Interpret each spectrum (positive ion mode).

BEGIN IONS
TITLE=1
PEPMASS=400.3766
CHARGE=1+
129.091 439 C7H13O2+
190.143 10
298.309 349 C19H40NO+
400.377 999 precursor
END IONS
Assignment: Ion formula probably C24H50NO3+. (p = 0.74). Retention time: 30.2 min.

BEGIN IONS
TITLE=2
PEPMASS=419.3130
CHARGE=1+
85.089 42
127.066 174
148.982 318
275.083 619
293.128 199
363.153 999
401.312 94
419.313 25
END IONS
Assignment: The ion is C26H43O4+. This scan alone may not settle the call. Much of the strong signal is not assigned to this ion. Retention time: 30.3 min.

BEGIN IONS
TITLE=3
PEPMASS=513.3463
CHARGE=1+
270.278 34
345.160 32
401.222 328 C24H34O3P+
457.284 999 C28H42O3P+
513.346 803 precursor
END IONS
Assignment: Ion formula probably C32H50O3P+. (p = 0.72). Retention time: 30.4 min.
Ranked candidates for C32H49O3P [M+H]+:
0.12 CC(C)COp1oc2c(C(C)(C)C)cc(C(C)(C)C)cc2c2cc(C(C)(C)C)cc(C(C)(C)C)c2o1
0.08 CCCCOp1oc2c(C(C)(C)C)cc(C(C)(C)C)cc2c2cc(C(C)(C)C)cc(C(C)(C)C)c2o1 (in silico)
0.04 CC(C)COp1oc2c(CC(C)C)cc(CC(C)C)cc2c2cc(CC(C)C)cc(CC(C)C)c2o1
0.76 other

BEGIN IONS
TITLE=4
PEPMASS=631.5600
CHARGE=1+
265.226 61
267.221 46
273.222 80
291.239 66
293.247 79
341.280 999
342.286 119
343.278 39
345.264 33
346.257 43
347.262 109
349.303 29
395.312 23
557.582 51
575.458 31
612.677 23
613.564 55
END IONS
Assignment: The ion is C41H75O4+. This scan alone may not settle the call. Much of the strong signal is not assigned to this ion. Retention time: 30.4 min.

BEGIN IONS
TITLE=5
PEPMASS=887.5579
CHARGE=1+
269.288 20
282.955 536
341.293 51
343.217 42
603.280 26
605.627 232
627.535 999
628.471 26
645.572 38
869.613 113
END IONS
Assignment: Ion formula probably C47H84O13P+. Retention time: 30.4 min.

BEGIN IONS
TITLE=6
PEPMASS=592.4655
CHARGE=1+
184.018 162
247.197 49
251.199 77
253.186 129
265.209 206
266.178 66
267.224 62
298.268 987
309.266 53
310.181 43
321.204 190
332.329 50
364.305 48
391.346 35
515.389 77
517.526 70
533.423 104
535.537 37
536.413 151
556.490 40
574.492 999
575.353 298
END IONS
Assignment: The ion is C32H67NO6P+. This scan alone may not settle the call. Retention time: 30.4 min.

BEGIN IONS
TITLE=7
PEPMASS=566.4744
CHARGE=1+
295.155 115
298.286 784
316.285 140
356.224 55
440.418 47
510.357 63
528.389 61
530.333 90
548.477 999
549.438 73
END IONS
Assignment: Ion formula probably C34H64NO5+. This scan alone may not settle the call. Retention time: 30.6 min.

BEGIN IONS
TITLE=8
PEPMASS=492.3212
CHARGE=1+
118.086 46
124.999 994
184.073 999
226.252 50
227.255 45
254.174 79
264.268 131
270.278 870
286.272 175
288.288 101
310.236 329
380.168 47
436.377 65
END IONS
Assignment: Formula candidates: C28H47NO4P+, score 0.37. Retention time: 30.8 min.

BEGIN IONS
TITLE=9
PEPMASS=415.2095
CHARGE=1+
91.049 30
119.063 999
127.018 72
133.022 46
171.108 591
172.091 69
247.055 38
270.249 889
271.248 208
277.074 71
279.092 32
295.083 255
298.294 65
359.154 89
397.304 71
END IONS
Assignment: Ion formula probably C24H31O6+. This scan alone may not settle the call. Much of the strong signal is not assigned to this ion. Retention time: 30.9 min.

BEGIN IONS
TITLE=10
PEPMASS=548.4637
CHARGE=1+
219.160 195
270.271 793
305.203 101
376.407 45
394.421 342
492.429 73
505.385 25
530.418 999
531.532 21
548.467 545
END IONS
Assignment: Ion formula probably C34H62NO4+. This scan alone may not settle the call. Much of the strong signal is not assigned to this ion. Retention time: 31.1 min.

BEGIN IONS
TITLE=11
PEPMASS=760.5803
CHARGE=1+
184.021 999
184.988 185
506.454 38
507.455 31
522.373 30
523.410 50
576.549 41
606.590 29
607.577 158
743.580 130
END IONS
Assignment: Ion formula probably C42H83NO8P+. Retention time: 31.1 min.

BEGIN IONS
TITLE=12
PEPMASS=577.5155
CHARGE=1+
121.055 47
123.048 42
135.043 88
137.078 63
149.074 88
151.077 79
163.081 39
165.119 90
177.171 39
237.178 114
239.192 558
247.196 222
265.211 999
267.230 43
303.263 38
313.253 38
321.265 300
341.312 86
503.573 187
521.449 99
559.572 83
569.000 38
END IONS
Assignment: The ion is C37H69O4+. This scan alone may not settle the call. Much of the strong signal is not assigned to this ion. Retention time: 31.2 min.

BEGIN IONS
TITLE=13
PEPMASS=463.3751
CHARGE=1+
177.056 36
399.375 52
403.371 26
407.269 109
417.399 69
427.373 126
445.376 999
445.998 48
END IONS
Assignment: The ion is C29H51O4+. This scan alone may not settle the call. Much of the strong signal is not assigned to this ion. Retention time: 31.2 min.

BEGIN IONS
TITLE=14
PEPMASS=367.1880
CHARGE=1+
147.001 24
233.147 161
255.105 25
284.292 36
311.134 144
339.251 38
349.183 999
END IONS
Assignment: The ion is C23H27O4+. This scan alone may not settle the call. Retention time: 31.2 min.

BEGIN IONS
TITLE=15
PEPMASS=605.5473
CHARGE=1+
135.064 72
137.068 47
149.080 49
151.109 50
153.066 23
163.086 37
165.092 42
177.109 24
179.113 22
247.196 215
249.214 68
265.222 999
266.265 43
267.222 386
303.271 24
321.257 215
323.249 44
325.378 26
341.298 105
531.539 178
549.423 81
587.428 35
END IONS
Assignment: Ion formula probably C39H73O4+. Retention time: 31.2 min.

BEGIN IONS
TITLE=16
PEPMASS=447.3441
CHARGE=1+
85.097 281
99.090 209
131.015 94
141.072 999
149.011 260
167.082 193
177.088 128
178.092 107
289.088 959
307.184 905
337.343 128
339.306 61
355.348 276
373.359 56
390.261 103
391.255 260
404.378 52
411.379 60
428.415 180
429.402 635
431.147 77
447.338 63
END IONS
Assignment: Ion formula probably C28H47O4+. This scan alone may not settle the call. Much of the strong signal is not assigned to this ion. Retention time: 31.3 min.

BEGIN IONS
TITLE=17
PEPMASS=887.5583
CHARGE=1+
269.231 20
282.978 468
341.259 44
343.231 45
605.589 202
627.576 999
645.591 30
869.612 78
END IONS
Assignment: Ion formula probably C47H84O13P+. This scan alone may not settle the call. Retention time: 31.5 min.

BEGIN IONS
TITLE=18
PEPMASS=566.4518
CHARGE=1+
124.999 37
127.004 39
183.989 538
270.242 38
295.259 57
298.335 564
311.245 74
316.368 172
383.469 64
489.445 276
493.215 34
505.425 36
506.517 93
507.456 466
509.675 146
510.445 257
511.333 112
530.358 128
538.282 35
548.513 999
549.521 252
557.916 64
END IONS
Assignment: The ion is C30H65NO6P+. This scan alone may not settle the call. Retention time: 31.6 min.

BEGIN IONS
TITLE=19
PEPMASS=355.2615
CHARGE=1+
91.057 107
125.097 74
128.015 67
141.090 58 C8H13O2+
147.115 116
167.142 95 C11H19O+
171.115 52 C13H15+
187.074 454 C12H11O2+
187.111 490 C13H15O+
211.146 58 C16H19+
225.128 70
229.121 110 C15H17O2+
243.136 229 C16H19O2+
271.206 128
278.160 51
281.186 68
285.008 999
289.081 56
297.258 54
299.165 158
299.199 877 C20H27O2+
337.287 127
END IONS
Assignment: Ion formula probably C24H35O2+. This scan alone may not settle the call. (p = 0.75). Retention time: 31.6 min.

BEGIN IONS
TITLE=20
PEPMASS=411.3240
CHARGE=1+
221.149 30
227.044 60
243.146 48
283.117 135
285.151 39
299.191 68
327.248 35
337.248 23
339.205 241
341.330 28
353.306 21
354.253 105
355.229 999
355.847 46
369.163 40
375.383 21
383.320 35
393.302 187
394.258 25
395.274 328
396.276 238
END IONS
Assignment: Ion formula probably C28H43O2+. This scan alone may not settle the call. Much of the strong signal is not assigned to this ion. Retention time: 31.7 min.

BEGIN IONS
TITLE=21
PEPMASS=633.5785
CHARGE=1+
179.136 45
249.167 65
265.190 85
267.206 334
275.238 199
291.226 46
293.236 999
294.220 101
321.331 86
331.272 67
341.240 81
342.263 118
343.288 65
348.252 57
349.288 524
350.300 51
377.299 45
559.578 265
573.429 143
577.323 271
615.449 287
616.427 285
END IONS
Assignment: Ion formula probably C41H77O4+. This scan alone may not settle the call. Retention time: 31.7 min.

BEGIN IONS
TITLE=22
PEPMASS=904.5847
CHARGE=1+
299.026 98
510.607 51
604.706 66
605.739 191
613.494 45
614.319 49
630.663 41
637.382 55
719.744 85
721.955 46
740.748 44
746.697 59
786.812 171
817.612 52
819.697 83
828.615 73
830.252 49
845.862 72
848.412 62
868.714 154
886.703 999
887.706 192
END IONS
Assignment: Ion formula probably C47H87NO13P+. This scan alone may not settle the call. Much of the strong signal is not assigned to this ion. Retention time: 31.9 min.

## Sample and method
Source: Homo sapiens
Mass spectrometer: LTQ Orbitrap Velos
Preparation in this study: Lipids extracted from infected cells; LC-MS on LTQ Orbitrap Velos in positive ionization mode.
Sample metadata: strain: 2B4; treatment: mock infection; material: cells; time: 72 h post-infection; dose: MOI 5; method: lipidomics, positive ionization, LTQ Orbitrap Velos
Data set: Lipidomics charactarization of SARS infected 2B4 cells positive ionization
Keywords: proteomics
